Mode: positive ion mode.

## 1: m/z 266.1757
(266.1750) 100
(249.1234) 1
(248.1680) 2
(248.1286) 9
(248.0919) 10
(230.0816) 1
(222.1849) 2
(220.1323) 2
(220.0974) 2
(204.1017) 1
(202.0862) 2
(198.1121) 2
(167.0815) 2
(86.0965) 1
The ion is C15H24NO3+. Retention 1.2 min.

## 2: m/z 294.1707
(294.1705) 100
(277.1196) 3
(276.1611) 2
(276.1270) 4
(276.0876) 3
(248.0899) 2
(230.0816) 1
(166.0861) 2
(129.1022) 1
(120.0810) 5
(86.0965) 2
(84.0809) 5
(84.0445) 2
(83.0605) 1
By mass alone: 129.1022 C6H13N2O+, 120.0810 C8H10N+, 86.0965 C5H12N+, 84.0809 C5H10N+, 84.0445 C4H6NO+, 83.0605 C4H7N2+. Often a marker: 120.0810 (phenylalanine immonium), 86.0965 (leucine or isoleucine immonium), 84.0809 (lysine or pipecolate immonium); isomers are possible. Retention 1.2 min.

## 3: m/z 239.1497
(221.1290) 3
(221.0930) 3
(177.1124) 4 (C8H17O4+ (piece *CCOCCOCCOCCO))
(151.0966) 3
(133.0859) 40 (C6H13O3+ (piece *CCOCCOCCO))
(107.0705) 2
(89.0599) 100 (C4H9O2+ (piece *CCOCCO))
[M+H]+ of C10H22O6, probably pentaethylene glycol, OCCOCCOCCOCCOCCO. Class: Organooxygen compounds. Estimated probability 0.85. Retention 1.2 min.
Ranked candidates for C10H22O6 [M+H]+: pentaethylene glycol, OCCOCCOCCOCCOCCO: 0.85; none of these: 0.15

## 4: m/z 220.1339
(220.1333) 100 (precursor)
(202.1230) 2 (C13H16NO+ (H2O lost))
(202.0862) 3
(188.0919) 3
(185.0807) 4
(176.0822) 2
(175.0865) 3
(174.1271) 1 (C12H16N+ (CH2O2 lost))
(170.0810) 3
(167.1065) 1 (C10H15O2+ (C3H3N lost))
(128.0706) 3 (C6H10NO2+ (C7H8 lost))
(126.0550) 5 (C6H8NO2+ (C7H10 lost))
(111.0444) 2 (C6H7O2+)
(84.0445) 3 (C4H6NO+)
Best ion formula, uncertain: C13H18NO2+. Estimated probability 0.87. Retention 1.2 min.

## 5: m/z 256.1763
(239.1490) 82 (C10H23O6+ (NH3 lost))
(238.1428) 8
(238.1061) 8
(238.0706) 9
(220.0608) 5
(210.1483) 5
(210.0759) 4
(196.1329) 10
(195.1229) 4 (C8H19O5+ (piece *OCCOCCOCCOCCO))
(182.1173) 5
(177.1118) 11 (C8H17O4+ (piece *CCOCCOCCOCCO))
(151.0964) 6 (C6H15O4+ (piece *OCCOCCOCCO))
(133.0859) 61 (C6H13O3+ (piece *CCOCCOCCO))
(89.0599) 100 (C4H9O2+ (piece *CCOCCO))
[M+NH4]+ of C10H22O6, probably pentaethylene glycol, OCCOCCOCCOCCOCCO. Class: Organooxygen compounds. Estimated probability 0.89. Retention 1.2 min.
Ranked candidates for C10H22O6 [M+NH4]+: pentaethylene glycol, OCCOCCOCCOCCOCCO: 0.89; none of these: 0.11

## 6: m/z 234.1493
(234.1489) 100 (precursor)
(216.1389) 1 (C14H18NO+ (H2O lost))
(216.1220) 1
(216.1021) 3
(202.1069) 2
(199.0964) 2
(188.1056) 1
(184.0971) 1
(142.0861) 1 (C7H12NO2+ (C7H8 lost))
(140.0705) 1 (C7H10NO2+ (C7H10 lost))
(126.0550) 2 (C6H8NO2+)
(97.0652) 3 (C6H9O+)
(87.0443) 2 (C4H7O2+)
(84.0445) 1 (C4H6NO+)
Best ion formula, uncertain: C14H20NO2+. Estimated probability 0.88. Retention 1.2 min.

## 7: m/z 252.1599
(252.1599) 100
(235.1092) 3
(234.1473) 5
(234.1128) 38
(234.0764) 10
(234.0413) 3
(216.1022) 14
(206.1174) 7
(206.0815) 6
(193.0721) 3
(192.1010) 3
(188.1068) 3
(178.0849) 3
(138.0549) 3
Best ion formula, uncertain: C14H22NO3+. Retention 1.2 min.

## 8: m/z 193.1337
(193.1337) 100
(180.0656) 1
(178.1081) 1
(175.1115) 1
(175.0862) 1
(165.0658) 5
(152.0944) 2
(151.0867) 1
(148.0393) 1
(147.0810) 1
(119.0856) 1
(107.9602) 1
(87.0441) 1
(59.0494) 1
Best ion formula, uncertain: C11H17N2O+. The call may need more than this one scan. Retention 1.2 min.

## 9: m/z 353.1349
(353.1346) 100 (precursor)
(336.1101) 21
(335.1599) 14
(335.1238) 82 (C16H19N2O6+ (H2O lost))
(335.0852) 14
(318.0981) 11 (C16H16NO6+ (H2O + NH3 lost))
(317.1119) 20
(312.1080) 8 (C14H18NO7+ (C2H3N lost))
(307.1277) 23
(293.1128) 9 (C14H17N2O5+ (C2H4O2 lost))
(291.1339) 8 (C15H19N2O4+ (CH2O3 lost))
(290.1015) 8 (C15H16NO5+ (CH5NO2 lost))
(289.1151) 17 (C12H19NO7+•)
(138.0550) 9 (C7H8NO2+)
Best ion formula, uncertain: C16H21N2O7+. Estimated probability 0.60. Retention 1.3 min.

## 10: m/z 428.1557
(428.1540) 36 (precursor)
(411.1340) 60
(410.1530) 24
(410.1055) 22
(393.1195) 100
(393.0798) 38
(375.1080) 75 (C19H19O8+ (2 H2O + NH3 lost))
(365.1250) 36
(365.0829) 26
(357.0970) 29 (C19H17O7+ (H9NO3 lost))
(347.1133) 53 (C18H19O7+ (CH7NO3 lost))
(347.0760) 22 (C17H15O8+ (C2H11NO2 lost))
(329.1021) 42 (C18H17O6+ (CH9NO4 lost))
(301.1072) 31 (C17H17O5+)
Ion C19H26NO10+, likely [M+NH4]+ of C19H22O10; structure open. Estimated probability 0.81. Retention 1.3 min.

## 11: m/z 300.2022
(283.1750) 58 (C12H27O7+ (NH3 lost))
(239.1490) 3
(195.1223) 3
(177.1119) 18
(133.0858) 56 (C6H13O3+ (piece *CCOCCOCCO))
(89.0598) 100 (C4H9O2+ (piece *CCOCCO))
[M+NH4]+ of C12H26O7, probably Hexaethylene glycol, OCCOCCOCCOCCOCCOCCO. Class: Organooxygen compounds. Estimated probability 0.81. Retention 1.3 min.
Ranked candidates for C12H26O7 [M+NH4]+: Hexaethylene glycol, OCCOCCOCCOCCOCCOCCO: 0.81; none of these: 0.19

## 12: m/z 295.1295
(295.1299) 100 (precursor)
(278.1033) 11 (C14H16NO5+ (NH3 lost))
(277.1543) 9
(277.1188) 40 (C14H17N2O4+ (H2O lost))
(277.0798) 14
(250.1063) 7
(249.1232) 13 (C13H17N2O3+ (CH2O2 lost))
(235.1108) 6
(235.0583) 6
(233.1290) 6 (C13H17N2O2+ (CH2O3 lost))
(233.0937) 8
(232.0973) 7 (C13H14NO3+ (CH5NO2 lost))
(150.0776) 23
(136.0756) 31 (C8H10NO+)
Tentatively NC(=O)CCC(NC(Cc1ccccc1)C(=O)O)C(=O)O or a related isomer (C14H18N2O5, [M+H]+). Estimated probability 0.52. Retention 1.4 min.
Ranked candidates for C14H18N2O5 [M+H]+: NC(=O)CCC(NC(Cc1ccccc1)C(=O)O)C(=O)O: 0.25; Glutamylphenylalanine, NC(CCC(=O)NC(Cc1ccccc1)C(=O)O)C(=O)O: 0.05; none of these: 0.70

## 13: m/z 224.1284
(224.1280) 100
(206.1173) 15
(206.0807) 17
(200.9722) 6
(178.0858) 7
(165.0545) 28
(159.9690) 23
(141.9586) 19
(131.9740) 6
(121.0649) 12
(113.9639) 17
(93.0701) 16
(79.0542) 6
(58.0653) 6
The ion is C12H18NO3+. Retention 1.5 min.

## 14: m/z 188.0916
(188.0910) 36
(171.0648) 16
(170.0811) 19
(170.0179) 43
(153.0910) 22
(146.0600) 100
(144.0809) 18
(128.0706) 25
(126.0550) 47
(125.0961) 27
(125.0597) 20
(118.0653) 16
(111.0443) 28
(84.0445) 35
Best ion formula, uncertain: C8H14NO4+. Retention 1.5 min.

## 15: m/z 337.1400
(337.1396) 100 (precursor)
(320.1124) 11 (C16H18NO6+ (NH3 lost))
(319.1284) 40 (C16H19N2O5+ (H2O lost))
(319.0898) 12
(302.1024) 4 (C16H16NO5+ (H2O + NH3 lost))
(301.1146) 5
(291.1335) 13 (C15H19N2O4+ (CH2O2 lost))
(291.0927) 6
(277.1181) 8 (C14H17N2O4+ (C2H4O2 lost))
(274.1071) 5 (C15H16NO4+ (CH5NO2 lost))
(273.1180) 7
(231.1021) 5 (C14H15O3+)
(152.0707) 4 (C8H10NO2+)
(124.0763) 4 (C7H10NO+)
Best ion formula, uncertain: C16H21N2O6+. Estimated probability 0.85. Retention 1.5 min.

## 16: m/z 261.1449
(261.1447) 26 (precursor)
(244.1180) 16 (C11H18NO5+ (NH3 lost))
(198.1122) 19 (C10H16NO3+ (CH5NO2 lost))
(169.0857) 2
(142.0499) 4
(132.1018) 83 (C6H14NO2+)
(130.0498) 16 (C5H8NO3+)
(86.0965) 100 (C5H12N+)
(86.0603) 2
(84.0445) 35 (C4H6NO+)
Tentatively 2-[[(4S)-4-amino-4-carboxybutanoyl]amino]hexanoic acid, CCCCC(NC(=O)CCC(N)C(=O)O)C(=O)O or a related isomer (C11H20N2O5, [M+H]+). Class: Carboxylic acids and derivatives. Estimated probability 0.51. Retention 1.5 min.
Ranked candidates for C11H20N2O5 [M+H]+: gamma-Glutamylleucine, CC(C)CC(NC(=O)CCC(N)C(=O)O)C(=O)O: 0.30; gamma-Glu-Ile, CCC(C)C(NC(=O)CCC(N)C(=O)O)C(=O)O: 0.15; 2-[[(4S)-4-amino-4-carboxybutanoyl]amino]hexanoic acid, CCCCC(NC(=O)CCC(N)C(=O)O)C(=O)O: 0.08; none of these: 0.47

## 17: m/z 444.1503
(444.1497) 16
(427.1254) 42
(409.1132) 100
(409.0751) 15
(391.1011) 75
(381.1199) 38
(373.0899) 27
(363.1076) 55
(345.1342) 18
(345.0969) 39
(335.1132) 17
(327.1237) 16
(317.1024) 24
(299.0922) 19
Ion C19H26NO11+, likely [M+NH4]+ of C19H22O11; structure open. Retention 1.5 min.

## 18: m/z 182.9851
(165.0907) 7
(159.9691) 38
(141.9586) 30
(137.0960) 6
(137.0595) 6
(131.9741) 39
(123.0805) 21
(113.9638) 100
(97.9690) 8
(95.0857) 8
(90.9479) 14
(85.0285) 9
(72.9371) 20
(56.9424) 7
Likely inorganic or metal-containing ion. A better scan would help confirm this. Estimated probability 0.78. Retention 1.5 min.

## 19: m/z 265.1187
(265.1189) 100 (precursor)
(248.0920) 9 (C13H14NO4+ (NH3 lost))
(247.1440) 36
(247.1078) 39 (C13H15N2O3+ (H2O lost))
(237.1237) 11 (C12H17N2O3+ (CO lost))
(229.0968) 4 (C13H13N2O2+ (2 H2O lost))
(221.1293) 4 (C12H17N2O2+ (CO2 lost))
(220.0973) 5 (C12H14NO3+ (CH3NO lost))
(219.1520) 7
(219.1127) 10 (C12H15N2O2+ (CH2O2 lost))
(203.1182) 8 (C12H15N2O+ (CH2O3 lost))
(170.0895) 5
(120.0809) 19 (C8H10N+)
(72.0808) 35 (C4H10N+)
Best ion formula, uncertain: C13H17N2O4+. Estimated probability 0.84. Retention 1.5 min.

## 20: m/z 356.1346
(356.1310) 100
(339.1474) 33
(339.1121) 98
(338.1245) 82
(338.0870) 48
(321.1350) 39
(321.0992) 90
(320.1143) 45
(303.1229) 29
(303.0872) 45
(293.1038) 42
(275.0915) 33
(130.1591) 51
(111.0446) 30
Neutral losses: H2O to 338.1245. By mass alone: 130.1591 C8H20N+, 111.0446 C6H7O2+. Retention 1.6 min.

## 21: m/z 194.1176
(194.1172) 100 (precursor)
(181.0607) 2
(176.1060) 5
(176.0700) 7
(170.9734) 1
(166.0861) 5 (C9H12NO2+ (C2H4 lost))
(152.0708) 2 (C8H10NO2+ (C3H6 lost))
(150.0912) 3 (C9H12NO+ (C2H4O lost))
(148.0750) 2 (C9H10NO+ (C2H6O lost))
(135.0439) 23 (C8H7O2+ (C3H9N lost))
(130.0165) 2
(108.9613) 3
(59.0492) 2 (C3H7O+)
(58.0653) 7 (C3H8N+)
Ion C11H16NO2+, likely [M+H]+ of C11H15NO2; structure open. Estimated probability 0.71. Retention 1.7 min.

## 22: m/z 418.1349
(401.1005) 39
(383.1348) 65
(383.0968) 100 (C17H19O10+ (H2O + NH3 lost))
(365.1246) 64
(365.0862) 80 (C17H17O9+ (2 H2O + NH3 lost))
(355.1027) 45 (C16H19O9+ (CH5NO2 lost))
(347.1135) 34
(347.0752) 28
(337.1287) 35
(337.0917) 79 (C16H17O8+ (CH7NO3 lost))
(319.1184) 41
(319.0816) 53 (C16H15O7+ (CH9NO4 lost))
(291.0865) 31 (C15H15O6+)
(155.0702) 33 (C8H11O3+)
Best ion formula, uncertain: C17H24NO11+. Estimated probability 0.85. Retention 1.8 min.

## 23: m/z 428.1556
(428.1547) 25 (precursor)
(411.1319) 83
(393.1193) 100 (C19H21O9+ (H2O + NH3 lost))
(393.0794) 26
(375.1080) 67 (C19H19O8+ (2 H2O + NH3 lost))
(375.0693) 18
(365.1246) 38
(365.0827) 19
(357.0971) 27 (C19H17O7+ (H9NO3 lost))
(347.1131) 61 (C18H19O7+ (CH7NO3 lost))
(347.0760) 20 (C17H15O8+ (C2H11NO2 lost))
(329.1023) 39 (C18H17O6+ (CH9NO4 lost))
(319.1181) 19 (C17H19O6+)
(301.1071) 27 (C17H17O5+)
Ion C19H26NO10+, likely [M+NH4]+ of C19H22O10; structure open. Estimated probability 0.85. Retention 2.0 min.

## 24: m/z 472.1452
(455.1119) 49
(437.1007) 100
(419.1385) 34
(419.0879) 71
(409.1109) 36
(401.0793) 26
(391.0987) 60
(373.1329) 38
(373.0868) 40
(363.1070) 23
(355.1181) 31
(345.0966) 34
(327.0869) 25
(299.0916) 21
Ion C20H26NO12+, likely [M+NH4]+ of C20H22O12; structure open. Retention 2.1 min.

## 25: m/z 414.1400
(397.1104) 69
(396.1289) 19 (C18H22NO9+ (H2O lost))
(379.1403) 36
(379.1029) 100 (C18H19O9+ (H2O + NH3 lost))
(361.1296) 35
(361.0918) 43 (C18H17O8+ (2 H2O + NH3 lost))
(351.1088) 36 (C17H19O8+ (CH5NO2 lost))
(343.0861) 17
(333.1348) 19
(333.0975) 43 (C17H17O7+ (CH7NO3 lost))
(315.1234) 21
(315.0865) 24 (C17H15O6+ (CH9NO4 lost))
(305.1018) 19 (C16H17O6+)
(287.0916) 22 (C16H15O5+)
Ion C18H24NO10+, likely [M+NH4]+ of C18H20O10; structure open. Estimated probability 0.89. Retention 2.1 min.

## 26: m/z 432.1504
(415.1220) 38
(397.1125) 100 (C18H21O10+ (H2O + NH3 lost))
(397.0728) 24
(379.1400) 31
(379.0996) 90
(369.1175) 44 (C17H21O9+ (CH5NO2 lost))
(361.0918) 36 (C18H17O8+ (H9NO3 lost))
(351.1077) 81 (C17H19O8+ (CH7NO3 lost))
(333.1341) 22
(333.0973) 57 (C17H17O7+ (CH9NO4 lost))
(323.1131) 27 (C16H19O7+)
(315.0863) 25 (C17H15O6+)
(305.1020) 32 (C16H17O6+)
(287.0920) 23 (C16H15O5+)
Ion C18H26NO11+, likely [M+NH4]+ of C18H22O11; structure open. Estimated probability 0.89. Retention 2.1 min.

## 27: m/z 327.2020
(327.2008) 16 (precursor)
(310.1293) 8
(310.0924) 4
(309.1435) 6
(309.1040) 7
(292.1182) 4
(292.0830) 3
(291.0884) 3
(263.0885) 3
(180.1019) 5
(177.1122) 12 (C8H17O4+)
(133.0859) 55 (C6H13O3+)
(98.9845) 7
(89.0599) 100 (C4H9O2+)
Tentatively heptaethylene glycol, OCCOCCOCCOCCOCCOCCOCCO or a related isomer (C14H30O8, [M+H]+). Estimated probability 0.69. Retention 2.2 min.
Ranked candidates for C14H30O8 [M+H]+: heptaethylene glycol, OCCOCCOCCOCCOCCOCCOCCO: 0.11; none of these: 0.89

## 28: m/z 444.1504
(427.1216) 47
(409.1503) 21
(409.1107) 100
(391.1407) 29
(391.1023) 67 (C19H19O9+ (2 H2O + NH3 lost))
(381.1183) 38 (C18H21O9+ (CH5NO2 lost))
(373.1305) 23
(373.0888) 35
(363.1078) 65 (C18H19O8+ (CH7NO3 lost))
(345.1338) 25
(345.0969) 42 (C18H17O7+ (CH9NO4 lost))
(335.1132) 22 (C17H19O7+)
(317.1022) 33 (C17H17O6+)
(301.1072) 22 (C17H17O5+)
Ion C19H26NO11+, likely [M+NH4]+ of C19H22O11; structure open. Estimated probability 0.98. Retention 2.3 min.

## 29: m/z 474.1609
(457.1362) 43
(439.1232) 100 (C20H23O11+ (H2O + NH3 lost))
(421.1092) 99
(411.1335) 31
(403.1417) 25
(403.0967) 52
(393.1184) 72 (C19H21O9+ (CH7NO3 lost))
(375.1083) 74 (C19H19O8+ (CH9NO4 lost))
(357.0974) 42 (C19H17O7+)
(347.1136) 42 (C18H19O7+)
(333.0993) 24
(329.1027) 37 (C18H17O6+)
(287.0929) 21
(271.0984) 22
Ion C20H28NO12+, likely [M+NH4]+ of C20H24O12; structure open. Estimated probability 0.89. Retention 2.3 min.

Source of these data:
Source given for the study: environmental samples
Acquired on: Q Exactive
Preparation in this study: Seawater (200 L) filtered, acidified, solid phase extracted (PPL), eluted; analysed by LC-MS/MS in positive mode, data-dependent acquisition, Q Exactive.
Material: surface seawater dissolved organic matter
Extract: solid phase extraction (PPL)
Setting: pier surface seawater
Method: positive mode, MS2 DDA, Q Exactive
Title: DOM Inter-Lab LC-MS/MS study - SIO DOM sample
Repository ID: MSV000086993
